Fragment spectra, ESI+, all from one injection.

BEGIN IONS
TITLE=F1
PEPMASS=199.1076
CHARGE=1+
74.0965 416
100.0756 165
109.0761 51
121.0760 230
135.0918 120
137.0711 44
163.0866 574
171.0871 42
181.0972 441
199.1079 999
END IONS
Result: [M+H]+ of C9H14N2O3; best candidate, uncertain: 2-Methyl-3-(2',3',4'-trihydroxybutyl)pyrazine, Cc1nccnc1CC(O)C(O)CO. Retention 437 s.
Chance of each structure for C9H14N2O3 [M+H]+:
- 56% 2-Methyl-3-(2',3',4'-trihydroxybutyl)pyrazine, Cc1nccnc1CC(O)C(O)CO
- 9% 4-(6-methylpyrazin-2-yl)butane-1,2,3-triol, Cc1cncc(CC(O)C(O)CO)n1
- 35% something else
Peak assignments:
- 74.0965 C4H12N+
- 100.0756 C5H10NO+
- 109.0761 C6H9N2+
- 121.0760 C7H9N2+
- 135.0918 C8H11N2+
- 137.0711 C7H9N2O+
- 163.0866 C9H11N2O+
- 181.0972 C9H13N2O2+
- 199.1079 C9H15N2O3+ precursor

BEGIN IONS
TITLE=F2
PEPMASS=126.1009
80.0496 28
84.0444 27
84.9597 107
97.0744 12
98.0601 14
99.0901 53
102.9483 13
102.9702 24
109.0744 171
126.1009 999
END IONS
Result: Losses from the precursor: NH3 to 109.0744, HCN to 99.0901. By mass alone: 80.0496 C5H6N+. No formula scored well. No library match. Retention 438 s.

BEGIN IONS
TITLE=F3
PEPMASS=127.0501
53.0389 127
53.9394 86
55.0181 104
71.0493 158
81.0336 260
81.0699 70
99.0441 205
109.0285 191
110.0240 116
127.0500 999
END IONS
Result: Likely formula C5H6N2O2 ([M+H]+, ion C5H7N2O2+). Retention 438 s.

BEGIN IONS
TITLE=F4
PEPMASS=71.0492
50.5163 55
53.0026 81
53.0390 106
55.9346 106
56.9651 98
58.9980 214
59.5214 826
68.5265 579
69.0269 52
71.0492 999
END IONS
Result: Ion formula C4H7O+; adduct and structure open. This ion alone may not settle the call. Retention 439 s.

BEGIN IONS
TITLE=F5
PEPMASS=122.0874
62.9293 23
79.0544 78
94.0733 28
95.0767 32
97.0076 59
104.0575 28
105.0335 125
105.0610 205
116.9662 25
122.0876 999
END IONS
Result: Best ion formula, uncertain: C8H10N+. The selected precursor is its M+2 isotope peak. Retention 440 s.

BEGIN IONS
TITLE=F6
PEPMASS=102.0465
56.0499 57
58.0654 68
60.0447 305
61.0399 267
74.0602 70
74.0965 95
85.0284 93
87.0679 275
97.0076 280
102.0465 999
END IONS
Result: No formula scored well. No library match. Retention 440 s.

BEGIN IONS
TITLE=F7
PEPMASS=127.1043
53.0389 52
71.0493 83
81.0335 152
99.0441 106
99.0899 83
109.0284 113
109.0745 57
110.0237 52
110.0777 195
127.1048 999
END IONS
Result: Losses from the precursor: NH3 to 110.0777. No formula scored well. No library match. Retention 440 s.

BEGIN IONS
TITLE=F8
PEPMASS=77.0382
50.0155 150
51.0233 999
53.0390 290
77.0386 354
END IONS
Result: Best ion formula, uncertain: C6H5+. Retention 441 s.
Chance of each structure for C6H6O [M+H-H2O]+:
- 55% Phenol, Oc1ccccc1
- 45% something else
Peak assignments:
- 50.0155 C4H2+•
- 51.0233 C4H3+
- 77.0386 C6H5+ precursor

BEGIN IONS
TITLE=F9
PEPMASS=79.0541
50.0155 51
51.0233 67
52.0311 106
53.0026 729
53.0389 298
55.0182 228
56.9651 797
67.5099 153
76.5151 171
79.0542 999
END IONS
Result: Ion formula C6H7+; adduct and structure open. Retention 442 s.

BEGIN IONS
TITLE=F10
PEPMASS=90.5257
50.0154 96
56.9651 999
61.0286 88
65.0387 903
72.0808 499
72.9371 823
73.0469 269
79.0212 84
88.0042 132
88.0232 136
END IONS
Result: No formula scored well. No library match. Retention 442 s.

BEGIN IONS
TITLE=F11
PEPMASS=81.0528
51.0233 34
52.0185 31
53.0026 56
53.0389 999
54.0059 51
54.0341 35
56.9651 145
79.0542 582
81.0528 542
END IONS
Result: No formula scored well. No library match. Retention 443 s.

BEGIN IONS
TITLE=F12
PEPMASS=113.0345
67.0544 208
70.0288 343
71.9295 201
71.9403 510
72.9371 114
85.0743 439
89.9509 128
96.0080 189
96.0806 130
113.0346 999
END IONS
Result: Likely formula C4H4N2O2 ([M+H]+, ion C4H5N2O2+). Retention 443 s.

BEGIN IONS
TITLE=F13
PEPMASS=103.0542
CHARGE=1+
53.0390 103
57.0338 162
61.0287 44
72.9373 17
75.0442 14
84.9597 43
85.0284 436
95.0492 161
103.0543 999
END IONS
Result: Ion formula C8H7+; adduct and structure open. This scan alone may not settle the call. Retention 445 s.

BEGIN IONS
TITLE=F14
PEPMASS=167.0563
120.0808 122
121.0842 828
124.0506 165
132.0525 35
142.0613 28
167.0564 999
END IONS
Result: Ion formula C6H7N4O2+; adduct and structure open. This scan alone may not settle the call. Retention 445 s.

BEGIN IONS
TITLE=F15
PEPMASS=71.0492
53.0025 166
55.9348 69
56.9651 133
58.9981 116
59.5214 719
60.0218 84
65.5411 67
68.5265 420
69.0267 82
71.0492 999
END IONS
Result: Ion formula C4H7O+; adduct and structure open. This ion alone may not settle the call. Retention 446 s.

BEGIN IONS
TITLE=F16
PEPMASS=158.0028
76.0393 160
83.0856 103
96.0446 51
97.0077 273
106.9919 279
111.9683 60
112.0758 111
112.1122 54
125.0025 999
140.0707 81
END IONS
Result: No formula scored well. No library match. Retention 449 s.

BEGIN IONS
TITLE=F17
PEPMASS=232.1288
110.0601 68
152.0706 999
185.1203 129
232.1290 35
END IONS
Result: Best ion formula, uncertain: C9H18N3O4+. This ion alone may not settle the call. Retention 451 s.
Peak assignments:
- 110.0601 C6H8NO+
- 152.0706 C8H10NO2+
- 232.1290 C9H18N3O4+ precursor

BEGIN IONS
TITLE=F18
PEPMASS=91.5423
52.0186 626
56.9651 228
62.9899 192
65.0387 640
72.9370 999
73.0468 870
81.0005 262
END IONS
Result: No formula scored well. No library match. Retention 452 s.

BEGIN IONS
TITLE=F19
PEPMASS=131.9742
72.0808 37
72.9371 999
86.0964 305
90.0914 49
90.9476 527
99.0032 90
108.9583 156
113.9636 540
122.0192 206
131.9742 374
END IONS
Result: Reads as iron adduct ion (FeC2H6NO2+). Retention 453 s.

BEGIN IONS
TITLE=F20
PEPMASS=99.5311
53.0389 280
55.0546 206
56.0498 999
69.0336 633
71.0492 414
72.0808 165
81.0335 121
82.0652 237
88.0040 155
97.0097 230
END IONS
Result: No formula scored well. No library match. Retention 454 s.

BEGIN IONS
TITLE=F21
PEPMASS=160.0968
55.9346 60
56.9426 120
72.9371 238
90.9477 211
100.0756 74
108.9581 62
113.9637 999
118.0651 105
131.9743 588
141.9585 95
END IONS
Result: Ion formula C7H14NO3+; adduct and structure open. This scan alone may not settle the call. Some main peaks are unassigned, so the spectrum may be mixed. Retention 455 s.

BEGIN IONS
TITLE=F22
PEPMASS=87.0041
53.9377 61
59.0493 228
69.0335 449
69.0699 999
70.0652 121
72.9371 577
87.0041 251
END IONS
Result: No formula scored well. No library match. Retention 456 s.

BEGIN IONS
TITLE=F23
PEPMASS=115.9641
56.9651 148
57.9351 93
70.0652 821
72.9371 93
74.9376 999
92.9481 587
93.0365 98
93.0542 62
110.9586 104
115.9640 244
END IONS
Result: Reads as nickel adduct ion (NiC2H4NO+). This scan alone may not settle the call. Retention 456 s.

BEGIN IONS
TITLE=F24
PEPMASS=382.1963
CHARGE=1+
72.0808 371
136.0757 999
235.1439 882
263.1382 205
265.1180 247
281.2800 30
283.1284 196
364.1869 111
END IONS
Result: Likely formula C18H27N3O6 ([M+H]+, ion C18H28N3O6+). Retention 457 s.
Chance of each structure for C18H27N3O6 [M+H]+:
- 30% Val-Tyr-Thr, CC(C)C(N)C(=O)NC(Cc1ccc(O)cc1)C(=O)NC(C(=O)O)C(C)O
- 70% something else
Peak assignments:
- 72.0808 C4H10N+
- 136.0757 C8H10NO+
- 235.1439 C13H19N2O2+
- 263.1382 C14H19N2O3+
- 265.1180 C13H17N2O4+
- 283.1284 C13H19N2O5+
- 364.1869 C18H26N3O5+

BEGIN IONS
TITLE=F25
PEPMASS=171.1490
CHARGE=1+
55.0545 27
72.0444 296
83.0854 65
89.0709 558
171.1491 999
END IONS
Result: Likely formula C9H18N2O ([M+H]+, ion C9H19N2O+). Retention 460 s.
Chance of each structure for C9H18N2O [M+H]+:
- 27% 3-Cyclohexyl-1,1-dimethylurea, CN(C)C(=O)NC1CCCCC1
- 73% something else
Peak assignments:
- 55.0545 C4H7+
- 72.0444 C3H6NO+
- 83.0854 C6H11+
- 89.0709 C3H9N2O+
- 171.1491 C9H19N2O+ precursor

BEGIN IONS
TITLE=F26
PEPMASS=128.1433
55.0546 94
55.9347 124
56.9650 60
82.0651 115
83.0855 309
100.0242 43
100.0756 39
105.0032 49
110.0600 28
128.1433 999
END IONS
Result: Ion formula C8H18N+; adduct and structure open. Retention 463 s.

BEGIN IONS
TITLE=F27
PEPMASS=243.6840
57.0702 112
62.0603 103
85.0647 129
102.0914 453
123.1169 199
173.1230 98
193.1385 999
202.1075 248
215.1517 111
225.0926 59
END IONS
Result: No formula scored well. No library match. Retention 463 s.

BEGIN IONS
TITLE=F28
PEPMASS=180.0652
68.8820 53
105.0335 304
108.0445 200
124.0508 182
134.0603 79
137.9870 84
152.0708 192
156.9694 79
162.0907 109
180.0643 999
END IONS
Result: [M+H]+ of C9H9NO3; best candidate, uncertain: Hippuric acid, O=C(O)CNC(=O)c1ccccc1. Retention 464 s.
Chance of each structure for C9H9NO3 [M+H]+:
- 53% Hippuric acid, O=C(O)CNC(=O)c1ccccc1
- 13% 6-hydroxy-3-methyl-3,4-dihydro-1,4-benzoxazin-2-one, CC1Nc2cc(O)ccc2OC1=O
- 6% 8-hydroxy-3-methyl-3,4-dihydro-1,4-benzoxazin-2-one, CC1Nc2cccc(O)c2OC1=O
- 28% something else
Peak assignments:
- 105.0335 C7H5O+
- 108.0445 C6H6NO+
- 134.0603 C8H8NO+
- 152.0708 C8H10NO2+
- 180.0643 C9H10NO3+ precursor

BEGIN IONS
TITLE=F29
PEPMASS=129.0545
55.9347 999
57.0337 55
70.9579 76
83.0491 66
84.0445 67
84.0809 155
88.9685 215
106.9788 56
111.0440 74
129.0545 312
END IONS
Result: By mass alone: 111.0440 C6H7O2+, 84.0445 C4H6NO+, 83.0491 C5H7O+, 57.0337 C3H5O+. No formula scored well. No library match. Retention 465 s.

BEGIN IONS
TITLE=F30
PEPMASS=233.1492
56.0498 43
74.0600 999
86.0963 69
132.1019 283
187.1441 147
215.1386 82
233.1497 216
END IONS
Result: Likely formula C10H20N2O4 ([M+H]+, ion C10H21N2O4+). Class: Carboxylic acids and derivatives. Retention 465 s.
Chance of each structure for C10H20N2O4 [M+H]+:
- 30% Threonylleucine, CC(C)CC(NC(=O)C(N)C(C)O)C(=O)O
- 10% Thr-Ile, CCC(C)C(NC(=O)C(N)C(C)O)C(=O)O
- 60% something else
Peak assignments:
- 56.0498 C3H6N+
- 74.0600 C3H8NO+
- 86.0963 C5H12N+
- 132.1019 C6H14NO2+
- 187.1441 C9H19N2O2+
- 215.1386 C10H19N2O3+
- 233.1497 C10H21N2O4+ precursor

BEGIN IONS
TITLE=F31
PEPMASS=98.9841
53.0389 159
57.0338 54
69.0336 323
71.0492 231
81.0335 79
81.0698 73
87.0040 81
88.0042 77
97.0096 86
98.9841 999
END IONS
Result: No formula scored well. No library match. Retention 465 s.

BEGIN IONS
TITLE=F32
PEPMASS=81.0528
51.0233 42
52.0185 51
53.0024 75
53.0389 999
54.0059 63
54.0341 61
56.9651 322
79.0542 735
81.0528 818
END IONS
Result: No formula scored well. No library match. Retention 466 s.

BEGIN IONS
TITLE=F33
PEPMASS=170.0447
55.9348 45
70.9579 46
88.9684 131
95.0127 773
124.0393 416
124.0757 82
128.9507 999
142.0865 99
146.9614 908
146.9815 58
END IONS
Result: Ion formula C7H8NO4+; adduct and structure open. Retention 467 s.

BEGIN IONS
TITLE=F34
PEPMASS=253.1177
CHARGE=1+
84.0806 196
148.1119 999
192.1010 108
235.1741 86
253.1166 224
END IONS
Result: Ion formula C12H17N2O4+; adduct and structure open. This scan alone may not settle the call. Retention 467 s.
Chance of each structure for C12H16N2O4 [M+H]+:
- 10% 3-ethyl-2,5-pyrazinedipropanoic acid, CCc1nc(CCC(=O)O)cnc1CCC(=O)O
- 3% Ser-phe, NC(CO)C(=O)NC(Cc1ccccc1)C(=O)O
- 87% something else
Peak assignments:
- 84.0806 C5H10N+
- 148.1119 C10H14N+
- 192.1010 C11H14NO2+
- 253.1166 C12H17N2O4+ precursor

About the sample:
Sample origin: Homo sapiens
Sample: material: breast milk; method: LC-MS/MS positive, data-dependent MS2 setting IE1
Project: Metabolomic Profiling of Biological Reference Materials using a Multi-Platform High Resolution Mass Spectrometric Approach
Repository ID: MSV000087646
